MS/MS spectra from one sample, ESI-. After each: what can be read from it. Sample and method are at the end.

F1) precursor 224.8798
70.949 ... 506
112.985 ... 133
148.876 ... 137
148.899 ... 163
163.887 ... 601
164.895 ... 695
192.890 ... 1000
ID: Likely inorganic or metal-containing ion. Observed at 10.1 min. Collision energy 21.5.

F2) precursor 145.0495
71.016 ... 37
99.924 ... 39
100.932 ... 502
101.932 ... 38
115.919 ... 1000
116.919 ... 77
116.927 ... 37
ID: Likely inorganic or metal-containing ion. The spectrum may be mixed. Observed at 10.2 min. Collision energy 21.5.

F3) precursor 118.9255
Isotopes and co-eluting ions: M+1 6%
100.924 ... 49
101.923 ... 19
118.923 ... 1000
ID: Likely inorganic or metal-containing ion. This scan alone may not settle the call. Observed at 10.2 min. Collision energy 21.5.

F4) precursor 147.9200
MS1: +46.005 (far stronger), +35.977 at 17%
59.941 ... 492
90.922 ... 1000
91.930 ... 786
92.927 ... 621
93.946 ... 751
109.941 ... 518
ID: Likely inorganic or metal-containing ion. Observed at 10.0 min. Collision energy 21.5.

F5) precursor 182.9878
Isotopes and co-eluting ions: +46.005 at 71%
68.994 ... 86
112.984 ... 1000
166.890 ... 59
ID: Likely inorganic or metal-containing ion. This scan alone may not settle the call. Observed at 10.0 min. Collision energy 21.5.

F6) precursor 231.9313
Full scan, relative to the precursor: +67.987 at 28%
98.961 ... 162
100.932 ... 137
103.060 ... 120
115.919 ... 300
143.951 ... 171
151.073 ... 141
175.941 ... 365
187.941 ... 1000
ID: Likely inorganic or metal-containing ion. Observed at 10.0 min. Collision energy 21.5.

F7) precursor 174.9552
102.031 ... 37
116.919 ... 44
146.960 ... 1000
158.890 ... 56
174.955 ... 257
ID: Likely inorganic or metal-containing ion. This scan alone may not settle the call. Observed at 10.2 min. Collision energy 21.5.

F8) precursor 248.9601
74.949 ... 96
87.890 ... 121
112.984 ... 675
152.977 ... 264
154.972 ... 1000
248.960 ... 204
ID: Likely inorganic or metal-containing ion. Observed at 10.1 min. Collision energy 21.5.

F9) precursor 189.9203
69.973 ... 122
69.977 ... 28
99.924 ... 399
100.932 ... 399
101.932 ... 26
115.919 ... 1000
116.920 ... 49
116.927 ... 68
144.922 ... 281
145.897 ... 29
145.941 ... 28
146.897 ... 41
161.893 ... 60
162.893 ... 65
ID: Likely inorganic or metal-containing ion. Observed at 10.1 min. Collision energy 21.5.

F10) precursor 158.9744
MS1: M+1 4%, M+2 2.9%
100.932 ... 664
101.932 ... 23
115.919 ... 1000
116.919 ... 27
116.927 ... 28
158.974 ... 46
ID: Likely inorganic or metal-containing ion. Observed at 10.2 min. Collision energy 21.5.

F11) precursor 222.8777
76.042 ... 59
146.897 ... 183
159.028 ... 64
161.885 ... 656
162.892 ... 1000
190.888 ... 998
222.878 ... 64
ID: Likely inorganic or metal-containing ion. Observed at 10.2 min. Collision energy 21.5.

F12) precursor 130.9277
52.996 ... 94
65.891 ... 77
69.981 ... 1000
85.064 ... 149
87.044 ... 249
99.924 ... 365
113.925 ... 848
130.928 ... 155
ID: Likely inorganic or metal-containing ion. The spectrum may be mixed. Observed at 10.1 min. Collision energy 21.5.

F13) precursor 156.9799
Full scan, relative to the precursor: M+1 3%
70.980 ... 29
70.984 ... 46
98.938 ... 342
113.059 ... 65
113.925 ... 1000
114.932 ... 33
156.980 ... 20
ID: Likely inorganic or metal-containing ion. Observed at 10.1 min. Collision energy 21.5.

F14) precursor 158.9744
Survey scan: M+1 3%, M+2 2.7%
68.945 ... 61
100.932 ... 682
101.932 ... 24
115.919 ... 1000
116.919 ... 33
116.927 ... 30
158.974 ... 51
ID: Likely inorganic or metal-containing ion. Observed at 10.0 min. Collision energy 21.5.

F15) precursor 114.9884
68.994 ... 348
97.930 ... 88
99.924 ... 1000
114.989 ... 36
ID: Likely inorganic or metal-containing ion. This scan alone may not settle the call. The spectrum may be mixed. Observed at 10.2 min. Collision energy 21.5.

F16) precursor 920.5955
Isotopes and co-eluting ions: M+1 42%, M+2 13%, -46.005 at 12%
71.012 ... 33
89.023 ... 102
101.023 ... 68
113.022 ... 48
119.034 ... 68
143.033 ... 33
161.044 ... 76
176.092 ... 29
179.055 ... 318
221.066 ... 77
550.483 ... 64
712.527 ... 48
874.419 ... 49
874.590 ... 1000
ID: Best ion formula, uncertain: C47H86NO16-. Observed at 10.1 min. Collision energy 21.5.
Peaks: 874.590 C46H84NO14- (loss of CH2O2); 550.483 C34H64NO4-; 221.066 C8H13O7-; 179.055 C6H11O6-

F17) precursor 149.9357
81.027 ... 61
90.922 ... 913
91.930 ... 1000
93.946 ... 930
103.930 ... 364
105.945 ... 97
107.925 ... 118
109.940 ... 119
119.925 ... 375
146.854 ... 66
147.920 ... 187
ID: Likely inorganic or metal-containing ion. Observed at 10.0 min. Collision energy 21.5.

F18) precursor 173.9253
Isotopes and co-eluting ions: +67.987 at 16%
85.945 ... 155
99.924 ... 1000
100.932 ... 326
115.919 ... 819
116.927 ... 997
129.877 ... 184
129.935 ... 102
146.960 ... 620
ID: Likely inorganic or metal-containing ion. Observed at 10.1 min. Collision energy 21.5.

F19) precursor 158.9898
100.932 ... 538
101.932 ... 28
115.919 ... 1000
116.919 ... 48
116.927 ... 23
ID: Likely inorganic or metal-containing ion. The spectrum may be mixed. Observed at 10.1 min. Collision energy 21.5.

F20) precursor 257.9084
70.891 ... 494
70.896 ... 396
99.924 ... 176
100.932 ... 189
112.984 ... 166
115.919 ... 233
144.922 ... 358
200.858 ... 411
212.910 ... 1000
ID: Likely inorganic or metal-containing ion. Observed at 10.1 min. Collision energy 21.5.

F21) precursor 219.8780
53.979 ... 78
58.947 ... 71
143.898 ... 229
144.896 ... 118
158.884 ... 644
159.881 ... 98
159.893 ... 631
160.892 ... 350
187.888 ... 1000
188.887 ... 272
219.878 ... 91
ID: Likely inorganic or metal-containing ion. Observed at 10.0 min. Collision energy 21.5.

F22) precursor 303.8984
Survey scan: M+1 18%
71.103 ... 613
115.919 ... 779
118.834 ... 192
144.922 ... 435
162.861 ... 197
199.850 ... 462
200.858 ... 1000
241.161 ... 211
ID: Likely inorganic or metal-containing ion. Observed at 10.2 min. Collision energy 21.5.

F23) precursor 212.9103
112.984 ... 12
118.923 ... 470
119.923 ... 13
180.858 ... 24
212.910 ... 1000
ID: Likely inorganic or metal-containing ion. Observed at 10.2 min. Collision energy 21.5.

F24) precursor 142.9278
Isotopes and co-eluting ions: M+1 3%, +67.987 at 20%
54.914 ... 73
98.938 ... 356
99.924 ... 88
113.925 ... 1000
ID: Likely inorganic or metal-containing ion. Observed at 10.1 min. Collision energy 21.5.

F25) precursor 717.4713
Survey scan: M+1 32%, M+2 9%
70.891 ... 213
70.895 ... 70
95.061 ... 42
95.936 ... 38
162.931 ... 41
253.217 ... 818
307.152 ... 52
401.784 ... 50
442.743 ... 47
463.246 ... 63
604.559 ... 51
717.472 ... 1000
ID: Best ion formula, uncertain: C38H70O10P-. Observed at 10.1 min. Collision energy 21.5.
Peaks: 717.472 C38H70O10P- (precursor); 463.246 C22H40O8P-; 253.217 C16H29O2-

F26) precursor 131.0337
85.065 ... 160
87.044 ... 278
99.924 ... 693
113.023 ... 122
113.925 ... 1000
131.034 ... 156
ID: Not annotated. The spectrum may be mixed. Observed at 10.1 min. Collision energy 21.5.

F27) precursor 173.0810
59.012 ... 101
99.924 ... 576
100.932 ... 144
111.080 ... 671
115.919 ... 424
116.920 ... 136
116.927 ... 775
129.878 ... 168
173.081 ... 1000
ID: Likely inorganic or metal-containing ion. Observed at 10.2 min. Collision energy 21.5.

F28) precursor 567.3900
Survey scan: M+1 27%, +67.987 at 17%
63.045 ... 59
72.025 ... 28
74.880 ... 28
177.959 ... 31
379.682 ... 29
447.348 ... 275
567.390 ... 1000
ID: Best ion formula, uncertain: C32H55O8-. This scan alone may not settle the call. Observed at 10.0 min. Collision energy 21.5.
Peaks: 567.390 C32H55O8- (precursor); 447.348 C28H47O4-; 63.045 C2H7O2-

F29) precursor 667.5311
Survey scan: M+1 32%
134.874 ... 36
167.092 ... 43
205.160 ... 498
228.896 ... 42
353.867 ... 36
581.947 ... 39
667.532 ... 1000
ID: Candidate ion formulas, none certain: C43H71O5- 0.65. The first would be C43H72O5 as [M-H]-. Under C43H71O5-: main product ions: 205.160 C14H21O-, 167.092 C6H15O5-. Observed at 10.0 min. Collision energy 21.5.

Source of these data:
Organism or sample type: Solanum lycopersicum
Instrument: Thermo Q Exactive Plus Orbitrap
Study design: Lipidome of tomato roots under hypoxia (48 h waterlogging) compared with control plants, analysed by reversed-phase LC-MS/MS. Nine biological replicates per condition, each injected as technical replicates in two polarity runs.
This injection: method: C30 reversed phase, negative mode; extract: isopropanol/chloroform/methanol lipid extraction; strain: Moneymaker; material: roots; treatment: hypoxia (48 h waterlogging)
Data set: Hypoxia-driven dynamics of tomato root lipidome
